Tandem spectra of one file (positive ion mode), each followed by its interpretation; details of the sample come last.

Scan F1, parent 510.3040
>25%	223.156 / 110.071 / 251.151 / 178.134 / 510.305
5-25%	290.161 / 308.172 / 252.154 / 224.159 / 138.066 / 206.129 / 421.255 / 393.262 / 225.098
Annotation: Fragment formulas: 251.151 C12H19N4O2+, 223.156 C11H19N4O+, 110.071 C5H8N3+. [M+H]+ of C23H39N7O6; a weak lead is CC(C)CC(NC(=O)CNC(=O)C(CC(C)C)NC(=O)C(N)Cc1cnc[nH]1)C(=O)NC(C)C(=O)O or something close to it. Estimated probability 0.52. RT = 3.2 min.
Possible structures for C23H39N7O6 [M+H]+ (probability): CC(C)CC(NC(=O)CNC(=O)C(CC(C)C)NC(=O)C(N)Cc1cnc[nH]1)C(=O)NC(C)C(=O)O (0.32); CCC(C)C(NC(=O)C(N)Cc1cnc[nH]1)C(=O)NCC(=O)NC(CC(C)C)C(=O)NC(C)C(=O)O (in silico) (0.03); other (0.65)

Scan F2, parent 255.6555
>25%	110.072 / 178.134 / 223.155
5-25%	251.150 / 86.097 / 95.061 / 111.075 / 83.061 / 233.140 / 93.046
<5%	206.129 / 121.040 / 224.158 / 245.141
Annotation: Unknown. RT = 3.2 min

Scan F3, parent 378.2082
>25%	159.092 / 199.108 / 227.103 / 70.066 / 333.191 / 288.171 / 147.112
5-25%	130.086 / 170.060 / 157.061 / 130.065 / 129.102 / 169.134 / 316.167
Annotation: Fragments with one fitting formula: 159.092 C10H11N2+, 147.112 C6H15N2O2+, 70.066 C4H8N+. Possible markers: 159.092 (tryptophan immonium), 70.066 (proline immonium). RT = 3.3 min

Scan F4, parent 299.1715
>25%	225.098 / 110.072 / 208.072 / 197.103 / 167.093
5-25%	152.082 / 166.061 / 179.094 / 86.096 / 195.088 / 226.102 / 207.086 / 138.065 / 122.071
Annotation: Fragments: 225.098 C9H13N4O3+, 197.103 C8H13N4O2+, 167.093 C7H11N4O+, 110.072 C5H8N3+. Best ion formula, uncertain: C13H23N4O4+. Estimated probability 0.75. RT = 3.3 min

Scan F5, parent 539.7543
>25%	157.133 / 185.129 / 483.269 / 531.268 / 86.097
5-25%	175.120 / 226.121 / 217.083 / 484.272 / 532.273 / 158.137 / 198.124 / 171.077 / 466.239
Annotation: Fragments with one fitting formula: 171.077 C7H11N2O3+, 157.133 C8H17N2O+, 86.097 C5H12N+. Possible markers: 86.097 (leucine or isoleucine immonium). RT = 3.3 min

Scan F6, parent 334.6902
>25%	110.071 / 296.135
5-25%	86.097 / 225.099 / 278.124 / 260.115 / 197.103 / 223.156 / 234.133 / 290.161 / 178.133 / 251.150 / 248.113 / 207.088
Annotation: Fragments with one fitting formula: 110.071 C5H8N3+, 86.097 C5H12N+. Possible markers: 110.071 (histidine immonium), 86.097 (leucine or isoleucine immonium). RT = 3.3 min

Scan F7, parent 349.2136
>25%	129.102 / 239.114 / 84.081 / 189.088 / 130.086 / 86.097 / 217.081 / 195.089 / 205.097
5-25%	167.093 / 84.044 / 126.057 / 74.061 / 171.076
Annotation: Fragments with one fitting formula: 129.102 C6H13N2O+, 86.097 C5H12N+, 84.081 C5H10N+. Possible markers: 86.097 (leucine or isoleucine immonium), 84.081 (lysine or pipecolate immonium). RT = 3.3 min

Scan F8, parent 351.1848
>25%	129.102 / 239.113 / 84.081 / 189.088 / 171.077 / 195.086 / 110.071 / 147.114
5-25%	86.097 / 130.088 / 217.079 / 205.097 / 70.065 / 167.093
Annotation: Fragments with one fitting formula: 129.102 C6H13N2O+, 110.071 C5H8N3+, 84.081 C5H10N+. Possible markers: 110.071 (histidine immonium), 84.081 (lysine or pipecolate immonium). RT = 3.3 min

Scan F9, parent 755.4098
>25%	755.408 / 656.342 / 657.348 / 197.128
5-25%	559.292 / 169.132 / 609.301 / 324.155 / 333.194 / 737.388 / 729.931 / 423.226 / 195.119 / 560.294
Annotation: Main product ions: 656.342 C32H46N7O8+, 609.301 C26H41N8O9+, 324.155 C15H22N3O5+, 197.128 C10H17N2O2+. C37H55N8O9+; most likely C37H54N8O9 as [M+H]+. No structure assigned. Estimated probability 0.89. RT = 3.3 min

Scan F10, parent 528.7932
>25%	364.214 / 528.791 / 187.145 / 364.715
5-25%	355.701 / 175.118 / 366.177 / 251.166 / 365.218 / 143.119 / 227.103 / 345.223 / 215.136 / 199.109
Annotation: No confident match or formula. RT = 3.3 min

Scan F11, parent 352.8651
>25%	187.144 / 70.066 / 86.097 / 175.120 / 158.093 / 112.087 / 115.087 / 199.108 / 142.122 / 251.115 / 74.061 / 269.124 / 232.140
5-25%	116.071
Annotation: Fragments with one fitting formula: 115.087 C5H11N2O+, 112.087 C5H10N3+, 86.097 C5H12N+. Possible markers: 86.097 (leucine or isoleucine immonium). RT = 3.4 min

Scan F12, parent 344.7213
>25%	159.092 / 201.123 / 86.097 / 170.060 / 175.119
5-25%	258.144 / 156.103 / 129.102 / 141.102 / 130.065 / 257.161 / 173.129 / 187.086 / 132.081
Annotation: Fragments with one fitting formula: 141.102 C7H13N2O+, 129.102 C6H13N2O+, 86.097 C5H12N+. Possible markers: 86.097 (leucine or isoleucine immonium). RT = 3.4 min

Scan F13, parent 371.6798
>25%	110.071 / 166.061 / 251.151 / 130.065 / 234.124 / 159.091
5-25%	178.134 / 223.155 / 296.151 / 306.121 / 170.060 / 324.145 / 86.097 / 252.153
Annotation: Fragments with one fitting formula: 159.091 C10H11N2+, 130.065 C9H8N+, 110.071 C5H8N3+. Possible markers: 159.091 (tryptophan immonium), 130.065 (indole methylene), 110.071 (histidine immonium). RT = 3.4 min

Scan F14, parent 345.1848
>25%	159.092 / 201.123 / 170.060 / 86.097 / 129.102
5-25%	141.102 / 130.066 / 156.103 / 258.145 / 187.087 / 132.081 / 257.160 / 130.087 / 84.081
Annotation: Candidate ion formulas, none certain: C16H29N2O4S+ 0.24. Fragments with one fitting formula: 159.092 C10H11N2+, 129.102 C6H13N2O+, 86.097 C5H12N+. Possible markers: 159.092 (tryptophan immonium), 86.097 (leucine or isoleucine immonium). RT = 3.4 min

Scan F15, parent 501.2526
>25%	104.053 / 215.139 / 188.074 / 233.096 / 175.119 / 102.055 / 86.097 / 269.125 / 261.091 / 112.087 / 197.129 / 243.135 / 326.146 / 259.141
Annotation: Fragments with one fitting formula: 112.087 C5H10N3+, 102.055 C4H8NO2+, 86.097 C5H12N+. Possible markers: 86.097 (leucine or isoleucine immonium). RT = 3.4 min

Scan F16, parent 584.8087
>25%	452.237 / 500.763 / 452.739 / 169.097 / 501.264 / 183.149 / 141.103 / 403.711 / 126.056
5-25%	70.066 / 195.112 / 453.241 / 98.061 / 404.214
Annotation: Fragments with one fitting formula: 169.097 C8H13N2O2+, 141.103 C7H13N2O+, 126.056 C6H8NO2+. RT = 3.4 min

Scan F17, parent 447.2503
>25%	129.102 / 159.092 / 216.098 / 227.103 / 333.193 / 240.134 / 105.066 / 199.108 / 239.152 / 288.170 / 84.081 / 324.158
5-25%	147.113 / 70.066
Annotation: Fragments with one fitting formula: 159.092 C10H11N2+, 129.102 C6H13N2O+, 105.066 C3H9N2O2+. Possible markers: 159.092 (tryptophan immonium). RT = 3.5 min

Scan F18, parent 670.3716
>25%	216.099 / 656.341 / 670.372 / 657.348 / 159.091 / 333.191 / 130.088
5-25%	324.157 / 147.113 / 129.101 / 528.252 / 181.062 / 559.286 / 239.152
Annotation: Fragments with one fitting formula: 147.113 C6H15N2O2+. RT = 3.5 min

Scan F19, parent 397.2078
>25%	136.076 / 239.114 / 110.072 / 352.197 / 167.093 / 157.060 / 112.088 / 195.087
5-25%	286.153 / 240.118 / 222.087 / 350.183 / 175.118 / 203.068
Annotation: Best ion formula, uncertain: C18H29N4O6+. This spectrum alone may not be enough to confirm it. Estimated probability 0.63. RT = 3.5 min

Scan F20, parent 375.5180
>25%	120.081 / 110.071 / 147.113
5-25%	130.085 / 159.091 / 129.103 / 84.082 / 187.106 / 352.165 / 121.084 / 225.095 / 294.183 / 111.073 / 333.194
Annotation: Fragments with one fitting formula: 159.091 C10H11N2+, 147.113 C6H15N2O2+, 120.081 C8H10N+. Possible markers: 159.091 (tryptophan immonium), 120.081 (phenylalanine immonium). RT = 3.5 min

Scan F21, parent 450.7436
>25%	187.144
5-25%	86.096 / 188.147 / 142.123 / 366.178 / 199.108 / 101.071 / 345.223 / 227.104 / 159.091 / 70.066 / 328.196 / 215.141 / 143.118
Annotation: Fragments with one fitting formula: 142.123 C8H16NO+, 101.071 C4H9N2O+, 86.096 C5H12N+. Possible markers: 86.096 (leucine or isoleucine immonium). RT = 3.5 min

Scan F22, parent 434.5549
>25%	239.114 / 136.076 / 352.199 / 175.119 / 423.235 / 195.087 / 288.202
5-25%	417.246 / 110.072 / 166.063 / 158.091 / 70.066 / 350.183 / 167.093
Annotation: Fragments with one fitting formula: 167.093 C7H11N4O+, 136.076 C8H10NO+, 110.072 C5H8N3+. Possible markers: 136.076 (tyrosine immonium), 110.072 (histidine immonium). RT = 3.5 min

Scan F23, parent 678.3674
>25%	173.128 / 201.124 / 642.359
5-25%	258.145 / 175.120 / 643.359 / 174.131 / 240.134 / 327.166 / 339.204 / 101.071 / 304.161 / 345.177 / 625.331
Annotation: Fragments with one fitting formula: 173.128 C8H17N2O2+, 101.071 C4H9N2O+. RT = 3.5 min

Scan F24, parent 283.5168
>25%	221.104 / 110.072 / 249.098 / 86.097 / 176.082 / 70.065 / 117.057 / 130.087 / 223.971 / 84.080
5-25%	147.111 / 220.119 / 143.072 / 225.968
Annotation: Fragments with one fitting formula: 70.065 C4H8N+. Possible markers: 70.065 (proline immonium). RT = 3.5 min

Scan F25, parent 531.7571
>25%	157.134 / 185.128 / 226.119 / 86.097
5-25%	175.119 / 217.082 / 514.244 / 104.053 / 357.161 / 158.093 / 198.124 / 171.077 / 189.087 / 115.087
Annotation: Fragments with one fitting formula: 158.093 C6H12N3O2+, 157.134 C8H17N2O+, 86.097 C5H12N+. Possible markers: 86.097 (leucine or isoleucine immonium). RT = 3.6 min

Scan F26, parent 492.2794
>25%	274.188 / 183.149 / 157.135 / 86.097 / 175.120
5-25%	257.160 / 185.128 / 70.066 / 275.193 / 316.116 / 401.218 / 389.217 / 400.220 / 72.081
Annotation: Fragments with one fitting formula: 72.081 C4H10N+. RT = 3.6 min

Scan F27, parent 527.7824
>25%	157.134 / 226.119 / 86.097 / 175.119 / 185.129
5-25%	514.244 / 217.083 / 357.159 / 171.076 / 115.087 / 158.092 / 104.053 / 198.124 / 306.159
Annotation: Fragments with one fitting formula: 171.076 C7H11N2O3+, 157.134 C8H17N2O+, 86.097 C5H12N+. Possible markers: 86.097 (leucine or isoleucine immonium). RT = 3.7 min

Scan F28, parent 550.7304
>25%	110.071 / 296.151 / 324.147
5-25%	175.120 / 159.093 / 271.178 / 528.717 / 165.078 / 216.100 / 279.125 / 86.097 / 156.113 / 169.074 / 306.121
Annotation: Fragments with one fitting formula: 156.113 C7H14N3O+, 110.071 C5H8N3+. Possible markers: 110.071 (histidine immonium). RT = 3.7 min

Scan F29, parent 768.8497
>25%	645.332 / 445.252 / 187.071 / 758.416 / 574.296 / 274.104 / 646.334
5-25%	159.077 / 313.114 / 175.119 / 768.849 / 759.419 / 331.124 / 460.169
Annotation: Fragments with one fitting formula: 159.077 C6H11N2O3+. RT = 3.7 min

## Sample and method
Organism: Homo sapiens
MS platform: maXis
Sample metadata: material: blood plasma; mdd onset: Before HIV; clinical group: HIV+, Current MDD
Project: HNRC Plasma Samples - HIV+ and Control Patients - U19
Keywords: U19, HIV, Depression, Human, Plasma, HNRC
Accession: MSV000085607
